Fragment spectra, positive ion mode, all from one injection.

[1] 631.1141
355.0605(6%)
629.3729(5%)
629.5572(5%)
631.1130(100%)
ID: Reads as inorganic or metal-containing ion. This scan alone may not settle the call. Confidence 0.78. Eluted at 8.2 min.

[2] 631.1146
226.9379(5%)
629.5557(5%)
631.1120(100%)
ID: Reads as inorganic or metal-containing ion. Confidence 0.80. Eluted at 8.2 min.

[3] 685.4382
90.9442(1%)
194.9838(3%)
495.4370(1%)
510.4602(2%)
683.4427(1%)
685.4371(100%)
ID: Composition C42H63NaO4P+; not identified further. Another ion of the same compound would help confirm this. Eluted at 8.3 min.

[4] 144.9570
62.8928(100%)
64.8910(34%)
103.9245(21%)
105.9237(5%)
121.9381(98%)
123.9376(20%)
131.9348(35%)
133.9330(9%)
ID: Reads as inorganic or metal-containing ion. Confidence 0.80. Eluted at 9.3 min.

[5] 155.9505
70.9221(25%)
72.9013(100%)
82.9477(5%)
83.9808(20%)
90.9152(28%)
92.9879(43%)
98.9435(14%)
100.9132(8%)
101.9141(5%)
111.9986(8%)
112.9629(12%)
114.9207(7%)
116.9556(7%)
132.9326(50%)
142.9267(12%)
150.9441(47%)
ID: Reads as inorganic or metal-containing ion. Confidence 0.80. Eluted at 9.5 min.

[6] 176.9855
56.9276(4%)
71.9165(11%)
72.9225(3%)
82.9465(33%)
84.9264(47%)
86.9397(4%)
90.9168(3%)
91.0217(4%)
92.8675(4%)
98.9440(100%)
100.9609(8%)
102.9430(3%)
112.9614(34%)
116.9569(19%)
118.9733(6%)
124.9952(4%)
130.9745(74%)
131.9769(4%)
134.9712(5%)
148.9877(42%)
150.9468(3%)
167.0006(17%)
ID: Reads as inorganic or metal-containing ion. Confidence 0.80. Eluted at 9.5 min.

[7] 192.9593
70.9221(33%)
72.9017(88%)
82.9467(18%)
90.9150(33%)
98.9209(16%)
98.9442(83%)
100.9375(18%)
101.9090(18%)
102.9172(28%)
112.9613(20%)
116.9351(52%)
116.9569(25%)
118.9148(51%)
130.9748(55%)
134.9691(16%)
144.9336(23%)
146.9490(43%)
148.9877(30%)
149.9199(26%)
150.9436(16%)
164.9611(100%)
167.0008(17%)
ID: Reads as inorganic or metal-containing ion. Confidence 0.80. Eluted at 9.6 min.

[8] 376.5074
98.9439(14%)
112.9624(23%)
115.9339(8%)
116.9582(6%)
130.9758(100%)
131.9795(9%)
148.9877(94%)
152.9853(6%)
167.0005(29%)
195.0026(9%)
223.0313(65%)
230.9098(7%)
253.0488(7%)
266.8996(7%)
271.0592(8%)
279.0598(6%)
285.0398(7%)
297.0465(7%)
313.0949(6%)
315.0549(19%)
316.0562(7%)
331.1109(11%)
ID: Reads as inorganic or metal-containing ion. This scan alone may not settle the call. Confidence 0.78. Eluted at 9.6 min.

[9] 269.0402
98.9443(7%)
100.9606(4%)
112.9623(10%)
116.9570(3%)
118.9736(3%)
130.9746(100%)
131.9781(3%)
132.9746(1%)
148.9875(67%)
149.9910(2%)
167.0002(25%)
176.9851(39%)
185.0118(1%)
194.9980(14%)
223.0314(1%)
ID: Reads as inorganic or metal-containing ion. Confidence 0.80. Eluted at 9.6 min.

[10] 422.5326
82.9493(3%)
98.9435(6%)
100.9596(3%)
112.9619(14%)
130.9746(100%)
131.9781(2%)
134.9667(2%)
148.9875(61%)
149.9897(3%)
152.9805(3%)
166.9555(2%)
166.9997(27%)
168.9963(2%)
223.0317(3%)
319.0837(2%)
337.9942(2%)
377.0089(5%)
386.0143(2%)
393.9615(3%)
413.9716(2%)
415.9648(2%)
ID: Reads as inorganic or metal-containing ion. Confidence 0.80. Eluted at 9.6 min.

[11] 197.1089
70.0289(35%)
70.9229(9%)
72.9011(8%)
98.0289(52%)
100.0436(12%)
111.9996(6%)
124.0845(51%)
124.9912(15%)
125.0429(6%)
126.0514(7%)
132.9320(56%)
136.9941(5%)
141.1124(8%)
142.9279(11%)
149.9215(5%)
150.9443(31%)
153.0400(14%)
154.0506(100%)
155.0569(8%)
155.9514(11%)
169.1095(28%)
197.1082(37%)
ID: Reads as inorganic or metal-containing ion. This scan alone may not settle the call. Confidence 0.76. Eluted at 9.8 min.

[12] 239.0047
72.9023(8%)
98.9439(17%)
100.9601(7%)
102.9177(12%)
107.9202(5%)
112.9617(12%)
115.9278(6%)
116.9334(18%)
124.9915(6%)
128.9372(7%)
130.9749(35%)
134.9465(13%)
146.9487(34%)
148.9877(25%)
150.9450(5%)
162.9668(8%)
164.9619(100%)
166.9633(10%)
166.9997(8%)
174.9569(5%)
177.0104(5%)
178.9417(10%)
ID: Reads as inorganic or metal-containing ion. Confidence 0.80. Eluted at 9.8 min.

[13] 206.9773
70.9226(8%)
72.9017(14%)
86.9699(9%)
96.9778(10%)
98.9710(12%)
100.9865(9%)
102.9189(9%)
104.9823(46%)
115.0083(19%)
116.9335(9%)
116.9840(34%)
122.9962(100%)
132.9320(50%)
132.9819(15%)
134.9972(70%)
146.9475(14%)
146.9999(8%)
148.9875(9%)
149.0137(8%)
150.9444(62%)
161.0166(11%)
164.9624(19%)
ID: Reads as inorganic or metal-containing ion. Confidence 0.80. Eluted at 10.0 min.

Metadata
Mass spectrometer: impact HD
Run type: pooled QC
Data set: Human Skin Microbiome Isolates
Tags: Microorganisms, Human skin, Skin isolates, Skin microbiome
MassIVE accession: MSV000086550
